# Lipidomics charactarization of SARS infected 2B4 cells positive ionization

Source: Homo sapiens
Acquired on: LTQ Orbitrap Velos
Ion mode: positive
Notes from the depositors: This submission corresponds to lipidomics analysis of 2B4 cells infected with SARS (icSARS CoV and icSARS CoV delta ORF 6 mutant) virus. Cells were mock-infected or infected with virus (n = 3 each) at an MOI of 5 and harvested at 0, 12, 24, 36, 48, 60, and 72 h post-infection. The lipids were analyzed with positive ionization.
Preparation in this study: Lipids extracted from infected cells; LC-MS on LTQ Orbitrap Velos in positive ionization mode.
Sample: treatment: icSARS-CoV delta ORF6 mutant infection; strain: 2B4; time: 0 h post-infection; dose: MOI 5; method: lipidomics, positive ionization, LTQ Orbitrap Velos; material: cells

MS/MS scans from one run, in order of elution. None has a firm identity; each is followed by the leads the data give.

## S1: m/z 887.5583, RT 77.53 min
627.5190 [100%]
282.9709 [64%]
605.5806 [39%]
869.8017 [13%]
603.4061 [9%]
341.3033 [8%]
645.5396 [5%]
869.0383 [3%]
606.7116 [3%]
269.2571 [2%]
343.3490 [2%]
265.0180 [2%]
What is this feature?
Likely formula C45H85O13P ([M+Na]+, ion C45H85NaO13P+). A better scan would help confirm this.
Annotated peaks: 341.3033 C21H41O3+; 605.5806 C38H78NaO3+

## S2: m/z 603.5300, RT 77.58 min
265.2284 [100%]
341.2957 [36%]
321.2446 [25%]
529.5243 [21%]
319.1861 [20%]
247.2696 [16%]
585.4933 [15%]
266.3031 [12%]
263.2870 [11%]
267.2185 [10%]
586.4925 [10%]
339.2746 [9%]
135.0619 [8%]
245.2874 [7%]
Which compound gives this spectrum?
Ion formula C39H71O4+; adduct and structure open. A better scan would help confirm this.

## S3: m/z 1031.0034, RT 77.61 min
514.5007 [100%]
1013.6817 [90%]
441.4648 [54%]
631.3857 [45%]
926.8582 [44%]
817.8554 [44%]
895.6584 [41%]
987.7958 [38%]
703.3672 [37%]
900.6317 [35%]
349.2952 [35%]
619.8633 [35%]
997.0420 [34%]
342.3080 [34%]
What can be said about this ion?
Tentative composition C67H132NO5+. A better scan would help confirm this. Much of the strong signal is not assigned to this ion.

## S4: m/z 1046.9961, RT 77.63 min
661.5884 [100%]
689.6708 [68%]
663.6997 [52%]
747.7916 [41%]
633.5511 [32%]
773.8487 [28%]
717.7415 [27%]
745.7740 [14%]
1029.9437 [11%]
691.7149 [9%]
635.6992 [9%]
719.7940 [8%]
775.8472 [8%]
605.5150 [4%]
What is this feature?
Tentative composition C67H132NO6+. A better scan would help confirm this.

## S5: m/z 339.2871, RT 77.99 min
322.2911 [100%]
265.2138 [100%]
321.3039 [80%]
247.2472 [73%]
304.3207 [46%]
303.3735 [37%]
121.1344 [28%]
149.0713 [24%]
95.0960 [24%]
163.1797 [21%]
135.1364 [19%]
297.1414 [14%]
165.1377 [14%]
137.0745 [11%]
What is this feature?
Tentative composition C21H39O3+. Much of the strong signal is not assigned to this ion.

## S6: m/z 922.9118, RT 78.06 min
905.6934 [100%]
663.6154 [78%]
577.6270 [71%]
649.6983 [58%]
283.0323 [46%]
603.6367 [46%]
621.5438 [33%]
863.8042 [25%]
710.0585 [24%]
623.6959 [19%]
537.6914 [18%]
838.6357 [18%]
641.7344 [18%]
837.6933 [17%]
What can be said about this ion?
Tentative composition C59H120NO5+. A better scan would help confirm this. Much of the strong signal is not assigned to this ion.

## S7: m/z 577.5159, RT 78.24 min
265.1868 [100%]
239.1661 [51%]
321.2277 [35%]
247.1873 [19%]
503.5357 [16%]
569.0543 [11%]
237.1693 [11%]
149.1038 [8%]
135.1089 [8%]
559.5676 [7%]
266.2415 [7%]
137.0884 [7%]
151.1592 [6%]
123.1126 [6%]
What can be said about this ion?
Ion formula C37H69O4+; adduct and structure open. A better scan would help confirm this.

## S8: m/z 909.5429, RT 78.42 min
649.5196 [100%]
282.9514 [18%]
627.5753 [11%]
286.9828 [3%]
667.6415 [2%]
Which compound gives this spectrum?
Likely the lipid PI 40:7 (C49H81O13P, [M+H]+).
Annotated peaks: 649.5196 C36H73O9+

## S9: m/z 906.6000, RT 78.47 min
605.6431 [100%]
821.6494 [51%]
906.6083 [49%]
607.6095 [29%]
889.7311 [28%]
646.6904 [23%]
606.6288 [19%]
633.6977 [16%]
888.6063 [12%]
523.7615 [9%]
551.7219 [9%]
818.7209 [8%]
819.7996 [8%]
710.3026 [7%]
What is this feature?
Tentative composition C47H89NO13P+. This ion alone may not settle the call.

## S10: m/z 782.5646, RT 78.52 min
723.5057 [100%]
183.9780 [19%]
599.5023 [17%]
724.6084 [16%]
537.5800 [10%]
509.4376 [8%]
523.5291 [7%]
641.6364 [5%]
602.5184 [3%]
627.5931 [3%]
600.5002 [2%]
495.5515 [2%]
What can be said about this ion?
Tentative composition C44H81NO8P+. Much of the strong signal is not assigned to this ion.

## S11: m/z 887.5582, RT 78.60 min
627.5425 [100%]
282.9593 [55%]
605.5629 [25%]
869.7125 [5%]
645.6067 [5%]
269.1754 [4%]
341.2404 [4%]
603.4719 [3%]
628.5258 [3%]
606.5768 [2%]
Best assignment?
A weak lead: PI 38:4, C47H83O13P, [M+H]+. A better scan would help confirm this.
Annotated peaks: 627.5425 C38H76O4P+

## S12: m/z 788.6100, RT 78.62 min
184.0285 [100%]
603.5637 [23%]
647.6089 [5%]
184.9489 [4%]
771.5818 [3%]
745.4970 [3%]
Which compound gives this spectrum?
Tentative composition C44H87NO8P+. A better scan would help confirm this.

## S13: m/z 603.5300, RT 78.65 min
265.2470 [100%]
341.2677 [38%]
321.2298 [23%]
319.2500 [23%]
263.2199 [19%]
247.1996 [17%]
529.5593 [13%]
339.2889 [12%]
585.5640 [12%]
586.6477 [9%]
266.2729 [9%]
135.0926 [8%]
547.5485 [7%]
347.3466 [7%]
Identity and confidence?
Tentative composition C39H71O4+.

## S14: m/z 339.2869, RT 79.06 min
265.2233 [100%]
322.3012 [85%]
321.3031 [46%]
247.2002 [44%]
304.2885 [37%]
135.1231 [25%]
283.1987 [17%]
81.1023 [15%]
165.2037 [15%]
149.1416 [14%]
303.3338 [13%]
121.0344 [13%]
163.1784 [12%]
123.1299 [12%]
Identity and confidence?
Tentative composition C21H39O3+. A better scan would help confirm this. Much of the strong signal is not assigned to this ion.

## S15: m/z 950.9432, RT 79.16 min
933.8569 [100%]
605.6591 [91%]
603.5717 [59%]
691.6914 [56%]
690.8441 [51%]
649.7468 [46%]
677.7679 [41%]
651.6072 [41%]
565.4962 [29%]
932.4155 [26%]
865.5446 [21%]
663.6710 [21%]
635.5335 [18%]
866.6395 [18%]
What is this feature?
Tentative composition C61H124NO5+. A better scan would help confirm this.

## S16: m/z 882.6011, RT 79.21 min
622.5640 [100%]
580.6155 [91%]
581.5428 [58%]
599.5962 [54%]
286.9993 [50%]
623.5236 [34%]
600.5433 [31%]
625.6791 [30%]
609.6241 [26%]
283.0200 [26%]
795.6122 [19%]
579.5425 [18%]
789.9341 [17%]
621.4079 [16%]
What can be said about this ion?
Tentative composition C45H89NO13P+. This ion alone may not settle the call.
Annotated peaks: 283.0200 C8H12O9P+; 286.9993 C3H12O13P+; 599.5962 C38H79O4+; 600.5433 C36H75NO3P+; 621.4079 C32H62O9P+; 623.5236 C38H71O6+

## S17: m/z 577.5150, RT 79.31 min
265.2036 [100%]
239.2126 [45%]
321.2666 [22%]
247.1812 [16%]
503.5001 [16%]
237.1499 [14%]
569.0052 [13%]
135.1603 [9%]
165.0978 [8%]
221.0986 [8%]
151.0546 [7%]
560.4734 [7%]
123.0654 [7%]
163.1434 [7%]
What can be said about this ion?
Ion formula C37H69O4+; adduct and structure open. A better scan would help confirm this.

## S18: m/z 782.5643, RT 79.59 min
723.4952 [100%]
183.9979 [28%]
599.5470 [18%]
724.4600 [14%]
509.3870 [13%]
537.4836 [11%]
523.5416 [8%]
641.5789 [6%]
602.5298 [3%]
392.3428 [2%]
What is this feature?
Tentative composition C42H82NNaO8P+.

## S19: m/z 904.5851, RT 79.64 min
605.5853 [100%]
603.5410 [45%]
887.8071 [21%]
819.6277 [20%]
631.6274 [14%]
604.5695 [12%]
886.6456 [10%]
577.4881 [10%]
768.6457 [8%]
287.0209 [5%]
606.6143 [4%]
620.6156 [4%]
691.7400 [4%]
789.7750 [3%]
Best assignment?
Tentative composition C47H87NO13P+.
Annotated peaks: 605.5853 C40H77O3+; 606.6143 C40H80NO2+

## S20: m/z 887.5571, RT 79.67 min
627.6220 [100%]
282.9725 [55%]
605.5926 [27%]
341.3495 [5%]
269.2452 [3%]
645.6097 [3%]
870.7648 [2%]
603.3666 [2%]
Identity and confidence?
Ion formula C45H85NaO13P+; adduct and structure open. A better scan would help confirm this.

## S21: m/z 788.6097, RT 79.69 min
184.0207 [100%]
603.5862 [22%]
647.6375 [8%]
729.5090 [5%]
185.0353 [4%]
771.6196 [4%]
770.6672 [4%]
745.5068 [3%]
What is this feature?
Tentative composition C44H87NO8P+. A better scan would help confirm this.

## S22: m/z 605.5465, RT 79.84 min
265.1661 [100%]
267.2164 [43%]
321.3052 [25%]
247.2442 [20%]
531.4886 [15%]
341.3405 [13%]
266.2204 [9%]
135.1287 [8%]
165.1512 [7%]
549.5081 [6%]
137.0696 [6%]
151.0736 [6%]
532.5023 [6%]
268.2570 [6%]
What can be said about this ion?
Ion formula C39H73O4+; adduct and structure open. A better scan would help confirm this.

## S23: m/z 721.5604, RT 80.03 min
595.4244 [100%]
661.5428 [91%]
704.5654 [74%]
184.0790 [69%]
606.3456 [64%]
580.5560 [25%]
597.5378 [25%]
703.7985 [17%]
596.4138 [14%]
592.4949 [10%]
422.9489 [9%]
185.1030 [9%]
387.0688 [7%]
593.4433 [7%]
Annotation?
Tentative composition C42H78N2O5P+. A better scan would help confirm this.

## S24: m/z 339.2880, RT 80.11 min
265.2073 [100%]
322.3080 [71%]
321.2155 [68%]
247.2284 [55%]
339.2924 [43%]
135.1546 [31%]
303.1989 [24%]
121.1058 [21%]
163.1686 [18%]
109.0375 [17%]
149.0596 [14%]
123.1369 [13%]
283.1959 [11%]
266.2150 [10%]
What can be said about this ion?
Ion formula C21H39O3+; adduct and structure open. A better scan would help confirm this. Much of the strong signal is not assigned to this ion.

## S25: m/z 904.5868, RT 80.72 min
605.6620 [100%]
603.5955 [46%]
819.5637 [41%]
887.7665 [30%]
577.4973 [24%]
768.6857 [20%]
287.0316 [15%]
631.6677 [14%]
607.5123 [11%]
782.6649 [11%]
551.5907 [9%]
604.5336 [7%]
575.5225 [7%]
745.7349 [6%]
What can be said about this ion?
Tentative composition C47H87NO13P+.

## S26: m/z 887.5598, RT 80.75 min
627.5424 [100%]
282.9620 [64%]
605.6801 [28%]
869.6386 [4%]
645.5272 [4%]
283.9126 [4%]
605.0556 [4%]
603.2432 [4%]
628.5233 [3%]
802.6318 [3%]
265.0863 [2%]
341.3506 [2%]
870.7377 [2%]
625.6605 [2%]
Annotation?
A weak lead: PI 38:4, C47H83O13P, [M+H]+. A better scan would help confirm this.
Annotated peaks: 627.5424 C38H76O4P+

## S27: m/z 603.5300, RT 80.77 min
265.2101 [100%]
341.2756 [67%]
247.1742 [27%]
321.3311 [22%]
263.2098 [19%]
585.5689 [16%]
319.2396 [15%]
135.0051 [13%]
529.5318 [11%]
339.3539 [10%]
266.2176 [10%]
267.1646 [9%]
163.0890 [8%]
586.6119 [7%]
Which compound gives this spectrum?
Tentative composition C39H71O4+. A better scan would help confirm this. Much of the strong signal is not assigned to this ion.

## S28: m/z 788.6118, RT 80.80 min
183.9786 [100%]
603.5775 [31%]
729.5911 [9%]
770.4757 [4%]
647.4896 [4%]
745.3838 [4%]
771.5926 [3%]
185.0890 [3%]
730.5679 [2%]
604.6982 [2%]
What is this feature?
A weak lead: PC 36:1, C44H86NO8P, [M+H]+. A better scan would help confirm this.

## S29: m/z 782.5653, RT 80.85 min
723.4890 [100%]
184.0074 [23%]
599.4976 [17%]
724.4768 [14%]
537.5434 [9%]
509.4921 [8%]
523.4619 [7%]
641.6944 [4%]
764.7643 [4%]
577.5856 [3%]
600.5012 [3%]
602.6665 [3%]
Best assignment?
A weak lead: PC 34:1, C42H82NO8P, [M+Na]+. A better scan would help confirm this.
Annotated peaks: 509.4921 C33H65O3+; 723.4890 C39H73NaO8P+ (C3H9N lost)
